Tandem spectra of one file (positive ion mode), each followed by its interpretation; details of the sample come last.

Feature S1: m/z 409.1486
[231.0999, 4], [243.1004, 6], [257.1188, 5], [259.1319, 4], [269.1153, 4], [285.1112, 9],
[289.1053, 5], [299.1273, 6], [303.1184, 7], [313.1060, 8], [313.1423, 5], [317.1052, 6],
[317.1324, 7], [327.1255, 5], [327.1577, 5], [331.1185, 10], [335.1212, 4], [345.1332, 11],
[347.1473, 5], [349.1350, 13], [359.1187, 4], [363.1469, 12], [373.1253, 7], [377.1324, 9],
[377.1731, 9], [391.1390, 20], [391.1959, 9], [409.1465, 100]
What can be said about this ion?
The ion is C20H25O9+. A better scan would help confirm this. tR 4.5 min.

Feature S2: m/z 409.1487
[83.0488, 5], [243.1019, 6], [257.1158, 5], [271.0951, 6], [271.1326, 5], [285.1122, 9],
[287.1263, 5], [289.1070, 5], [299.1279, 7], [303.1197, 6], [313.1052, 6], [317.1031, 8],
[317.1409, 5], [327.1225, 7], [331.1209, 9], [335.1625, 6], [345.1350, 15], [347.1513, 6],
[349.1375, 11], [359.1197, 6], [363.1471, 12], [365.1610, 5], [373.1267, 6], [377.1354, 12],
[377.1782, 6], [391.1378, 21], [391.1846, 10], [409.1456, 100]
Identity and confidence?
Best ion formula, uncertain: C20H25O9+. tR 4.4 min.

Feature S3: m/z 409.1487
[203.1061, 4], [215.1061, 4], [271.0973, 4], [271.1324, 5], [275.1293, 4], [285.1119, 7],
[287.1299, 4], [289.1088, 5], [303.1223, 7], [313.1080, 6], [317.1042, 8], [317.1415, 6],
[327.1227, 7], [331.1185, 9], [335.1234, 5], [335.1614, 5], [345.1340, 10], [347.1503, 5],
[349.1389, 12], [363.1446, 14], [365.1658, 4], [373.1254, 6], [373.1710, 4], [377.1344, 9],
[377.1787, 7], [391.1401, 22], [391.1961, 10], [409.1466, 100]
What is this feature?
Best ion formula, uncertain: C20H25O9+. tR 4.3 min.

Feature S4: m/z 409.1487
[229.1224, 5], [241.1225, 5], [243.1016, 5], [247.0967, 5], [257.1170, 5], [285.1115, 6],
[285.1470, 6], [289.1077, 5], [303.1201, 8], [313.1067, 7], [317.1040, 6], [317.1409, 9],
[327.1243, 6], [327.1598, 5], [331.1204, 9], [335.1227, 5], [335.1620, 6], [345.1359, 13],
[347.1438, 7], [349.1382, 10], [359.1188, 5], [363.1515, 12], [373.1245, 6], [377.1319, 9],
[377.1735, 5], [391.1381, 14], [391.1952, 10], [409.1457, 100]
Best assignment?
Tentatively Eurycomanone, C=C1C(O)C2(O)OCC34C(CC5C(C)=CC(=O)C(O)C5(C)C23)OC(=O)C(O)C14O or a related isomer (C20H24O9, [M+H]+). tR 4.5 min.

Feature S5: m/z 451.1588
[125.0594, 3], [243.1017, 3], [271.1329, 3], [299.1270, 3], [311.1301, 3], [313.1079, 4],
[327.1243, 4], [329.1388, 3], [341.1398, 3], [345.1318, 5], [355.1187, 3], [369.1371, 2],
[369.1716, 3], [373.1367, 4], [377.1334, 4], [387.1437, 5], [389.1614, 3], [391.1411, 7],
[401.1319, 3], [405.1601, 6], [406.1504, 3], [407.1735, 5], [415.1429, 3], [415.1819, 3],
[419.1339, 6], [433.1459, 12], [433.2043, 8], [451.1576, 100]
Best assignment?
The ion is C22H27O10+. tR 4.5 min.

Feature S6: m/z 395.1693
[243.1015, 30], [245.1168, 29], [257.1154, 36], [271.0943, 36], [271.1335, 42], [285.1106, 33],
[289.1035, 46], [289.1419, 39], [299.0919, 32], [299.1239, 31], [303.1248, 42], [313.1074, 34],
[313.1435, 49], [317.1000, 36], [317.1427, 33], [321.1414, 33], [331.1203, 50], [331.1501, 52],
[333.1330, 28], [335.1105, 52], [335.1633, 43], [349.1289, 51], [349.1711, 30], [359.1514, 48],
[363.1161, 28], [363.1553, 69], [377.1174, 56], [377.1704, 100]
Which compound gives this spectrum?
C20H27O8+; most likely C20H26O8 as [M+H]+. No structure assigned. tR 4.3 min.

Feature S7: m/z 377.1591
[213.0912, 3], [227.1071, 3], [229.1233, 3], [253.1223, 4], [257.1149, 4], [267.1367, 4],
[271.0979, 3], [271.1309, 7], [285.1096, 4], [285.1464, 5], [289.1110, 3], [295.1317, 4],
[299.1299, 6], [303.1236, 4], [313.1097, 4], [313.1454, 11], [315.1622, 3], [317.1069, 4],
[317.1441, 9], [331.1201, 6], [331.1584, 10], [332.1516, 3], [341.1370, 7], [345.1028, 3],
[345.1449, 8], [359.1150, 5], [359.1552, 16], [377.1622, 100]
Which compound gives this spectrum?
Mass differences fit 2 H2O to 341.1370. tR 4.6 min.

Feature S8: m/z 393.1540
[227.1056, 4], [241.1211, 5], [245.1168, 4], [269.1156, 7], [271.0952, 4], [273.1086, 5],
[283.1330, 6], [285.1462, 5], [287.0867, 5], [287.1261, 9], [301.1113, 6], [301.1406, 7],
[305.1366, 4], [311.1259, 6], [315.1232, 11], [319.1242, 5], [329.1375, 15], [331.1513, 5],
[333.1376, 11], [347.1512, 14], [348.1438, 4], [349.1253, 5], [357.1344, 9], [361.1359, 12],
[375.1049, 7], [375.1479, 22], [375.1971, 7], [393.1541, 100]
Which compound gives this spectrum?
Best ion formula, uncertain: C20H25O8+. tR 4.4 min.

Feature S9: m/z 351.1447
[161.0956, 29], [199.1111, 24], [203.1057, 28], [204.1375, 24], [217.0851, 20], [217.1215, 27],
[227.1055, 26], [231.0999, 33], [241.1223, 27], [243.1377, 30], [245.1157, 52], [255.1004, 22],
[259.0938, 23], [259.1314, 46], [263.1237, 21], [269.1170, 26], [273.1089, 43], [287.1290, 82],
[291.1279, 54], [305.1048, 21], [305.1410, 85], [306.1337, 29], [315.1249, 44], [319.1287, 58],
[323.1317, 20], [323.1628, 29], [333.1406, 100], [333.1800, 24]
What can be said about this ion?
C18H23O7+; most likely C18H22O7 as [M+H]+. No structure assigned. tR 4.3 min.

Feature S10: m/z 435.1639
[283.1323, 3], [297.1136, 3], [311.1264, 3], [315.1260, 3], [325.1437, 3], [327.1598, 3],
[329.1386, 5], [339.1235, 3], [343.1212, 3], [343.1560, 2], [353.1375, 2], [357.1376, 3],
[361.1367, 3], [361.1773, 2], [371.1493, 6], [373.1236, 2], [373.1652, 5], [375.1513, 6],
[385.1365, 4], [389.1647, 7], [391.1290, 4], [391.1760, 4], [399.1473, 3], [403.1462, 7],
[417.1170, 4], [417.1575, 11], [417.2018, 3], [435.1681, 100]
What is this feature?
No confident match or formula. tR 4.5 min.

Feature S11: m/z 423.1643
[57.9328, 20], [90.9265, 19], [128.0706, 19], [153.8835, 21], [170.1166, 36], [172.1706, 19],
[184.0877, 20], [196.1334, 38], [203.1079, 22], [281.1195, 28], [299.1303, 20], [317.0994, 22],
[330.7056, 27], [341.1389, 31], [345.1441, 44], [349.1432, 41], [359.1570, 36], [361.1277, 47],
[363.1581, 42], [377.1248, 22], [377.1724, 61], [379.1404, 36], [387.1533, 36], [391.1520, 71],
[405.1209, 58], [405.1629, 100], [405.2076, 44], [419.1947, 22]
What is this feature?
Fragments with one fitting formula: 170.1166 C9H16NO2+, 128.0706 C6H10NO2+. tR 4.2 min.

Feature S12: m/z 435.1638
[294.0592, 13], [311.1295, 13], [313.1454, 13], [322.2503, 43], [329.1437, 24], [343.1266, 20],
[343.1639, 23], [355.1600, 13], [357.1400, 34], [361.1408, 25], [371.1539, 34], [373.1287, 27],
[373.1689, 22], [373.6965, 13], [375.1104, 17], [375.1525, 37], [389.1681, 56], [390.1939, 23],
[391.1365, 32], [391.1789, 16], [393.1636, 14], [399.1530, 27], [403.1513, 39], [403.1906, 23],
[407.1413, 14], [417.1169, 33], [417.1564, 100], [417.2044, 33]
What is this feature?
No annotation. tR 4.3 min.

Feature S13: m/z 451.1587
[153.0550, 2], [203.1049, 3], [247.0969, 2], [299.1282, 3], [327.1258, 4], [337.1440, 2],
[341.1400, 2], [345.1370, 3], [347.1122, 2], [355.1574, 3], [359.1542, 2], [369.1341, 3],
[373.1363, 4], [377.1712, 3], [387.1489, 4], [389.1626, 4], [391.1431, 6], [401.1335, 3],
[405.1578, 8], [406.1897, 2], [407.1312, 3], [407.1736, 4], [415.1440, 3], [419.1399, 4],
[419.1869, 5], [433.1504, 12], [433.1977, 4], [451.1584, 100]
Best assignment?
Best ion formula, uncertain: C22H27O10+. tR 4.5 min.

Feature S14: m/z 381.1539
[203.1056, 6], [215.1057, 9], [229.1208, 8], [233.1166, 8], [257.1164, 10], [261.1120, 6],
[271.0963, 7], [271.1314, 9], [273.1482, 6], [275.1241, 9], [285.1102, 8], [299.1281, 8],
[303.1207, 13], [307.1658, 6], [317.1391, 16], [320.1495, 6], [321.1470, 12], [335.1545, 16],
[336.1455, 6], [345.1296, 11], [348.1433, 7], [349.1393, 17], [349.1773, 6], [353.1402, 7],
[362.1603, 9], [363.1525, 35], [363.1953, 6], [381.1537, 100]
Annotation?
The ion is C19H25O8+. A better scan would help confirm this. tR 4.4 min.

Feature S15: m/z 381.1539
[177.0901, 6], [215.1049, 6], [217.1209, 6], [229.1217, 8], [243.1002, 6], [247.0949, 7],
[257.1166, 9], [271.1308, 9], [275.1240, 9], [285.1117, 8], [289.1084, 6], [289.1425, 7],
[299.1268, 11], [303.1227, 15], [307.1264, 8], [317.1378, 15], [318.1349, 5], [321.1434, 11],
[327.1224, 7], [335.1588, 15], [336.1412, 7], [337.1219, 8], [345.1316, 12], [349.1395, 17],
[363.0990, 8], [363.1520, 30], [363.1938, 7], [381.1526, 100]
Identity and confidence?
C19H25O8+; most likely C19H24O8 as [M+H]+. No structure assigned. tR 4.5 min.

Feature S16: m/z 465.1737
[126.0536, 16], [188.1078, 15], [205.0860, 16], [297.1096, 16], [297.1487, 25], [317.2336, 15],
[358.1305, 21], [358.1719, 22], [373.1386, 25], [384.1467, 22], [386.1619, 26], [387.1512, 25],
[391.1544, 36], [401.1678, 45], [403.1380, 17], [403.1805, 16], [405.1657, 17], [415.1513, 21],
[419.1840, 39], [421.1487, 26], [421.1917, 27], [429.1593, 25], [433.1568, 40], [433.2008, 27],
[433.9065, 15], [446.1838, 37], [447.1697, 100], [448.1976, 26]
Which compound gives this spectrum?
No annotation. tR 4.4 min.

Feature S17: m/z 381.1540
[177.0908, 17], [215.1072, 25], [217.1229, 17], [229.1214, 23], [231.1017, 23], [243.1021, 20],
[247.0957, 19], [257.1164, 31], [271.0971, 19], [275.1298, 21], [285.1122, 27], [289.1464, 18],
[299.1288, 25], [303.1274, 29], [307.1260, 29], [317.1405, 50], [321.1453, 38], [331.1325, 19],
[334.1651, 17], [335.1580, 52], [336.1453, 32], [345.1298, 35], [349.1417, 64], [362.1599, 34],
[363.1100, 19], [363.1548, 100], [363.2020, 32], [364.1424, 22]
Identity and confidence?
The ion is C19H25O8+. A better scan would help confirm this. tR 4.3 min.

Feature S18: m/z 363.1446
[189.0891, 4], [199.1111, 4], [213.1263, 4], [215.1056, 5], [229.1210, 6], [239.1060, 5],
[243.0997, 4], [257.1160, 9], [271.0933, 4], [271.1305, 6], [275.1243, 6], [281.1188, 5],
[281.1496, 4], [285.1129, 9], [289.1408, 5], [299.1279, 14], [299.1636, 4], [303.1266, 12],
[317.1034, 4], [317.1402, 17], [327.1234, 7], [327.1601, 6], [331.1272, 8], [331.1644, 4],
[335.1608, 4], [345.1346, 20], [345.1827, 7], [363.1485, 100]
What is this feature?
Mass differences fit 2 H2O to 327.1234, C2H6O to 317.1034, CH2O2 + H2O to 299.1279. tR 4.4 min.

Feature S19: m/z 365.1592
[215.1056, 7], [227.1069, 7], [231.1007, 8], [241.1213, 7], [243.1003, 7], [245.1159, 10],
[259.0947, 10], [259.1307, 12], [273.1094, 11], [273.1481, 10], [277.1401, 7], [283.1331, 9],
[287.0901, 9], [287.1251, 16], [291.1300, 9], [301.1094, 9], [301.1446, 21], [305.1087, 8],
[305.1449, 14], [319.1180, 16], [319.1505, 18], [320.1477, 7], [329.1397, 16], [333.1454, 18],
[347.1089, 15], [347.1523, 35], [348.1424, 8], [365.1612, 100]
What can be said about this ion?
Mass differences fit C2H6O to 319.1180. tR 4.4 min.

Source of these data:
Source given for the study: environmental samples
Mass spectrometer: Q Exactive
Material: deep seawater dissolved organic matter
Setting: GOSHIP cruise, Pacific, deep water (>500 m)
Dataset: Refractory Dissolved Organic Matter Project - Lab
Keywords: dissolved organic matter
